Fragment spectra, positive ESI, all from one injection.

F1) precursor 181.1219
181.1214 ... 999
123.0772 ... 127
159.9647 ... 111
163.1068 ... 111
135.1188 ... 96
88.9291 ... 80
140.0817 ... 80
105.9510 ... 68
Best ion formula, uncertain: C11H17O2+. RT = 4.3 min

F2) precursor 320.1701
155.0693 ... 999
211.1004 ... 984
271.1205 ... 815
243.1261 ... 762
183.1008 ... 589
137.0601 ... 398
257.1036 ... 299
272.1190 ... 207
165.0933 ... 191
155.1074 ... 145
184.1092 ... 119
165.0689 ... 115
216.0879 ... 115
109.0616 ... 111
By mass alone: 155.1074 C9H15O2+. RT = 4.8 min

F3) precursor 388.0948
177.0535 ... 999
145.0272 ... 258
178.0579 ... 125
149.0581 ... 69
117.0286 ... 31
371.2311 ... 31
C16H19O11+; most likely C16H18O11 as [M+H]+. No structure assigned. What was isolated is the M+1 isotope of that ion. Estimated probability 0.92. RT = 1.7 min

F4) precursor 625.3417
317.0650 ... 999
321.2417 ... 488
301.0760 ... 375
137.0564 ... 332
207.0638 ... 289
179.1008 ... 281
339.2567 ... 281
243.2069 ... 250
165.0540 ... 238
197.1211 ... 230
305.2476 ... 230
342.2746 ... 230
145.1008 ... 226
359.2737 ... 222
By mass alone: 145.1008 C11H13+. RT = 2.8 min

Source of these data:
Organism or sample type: Citrus sinensis
Mass spectrometer: maXis 4G
Material: leaf
Extract: ethanol (100%)
Title: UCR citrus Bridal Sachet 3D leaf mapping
Tags: citrus, orange, HLB, greening, leaf
Repository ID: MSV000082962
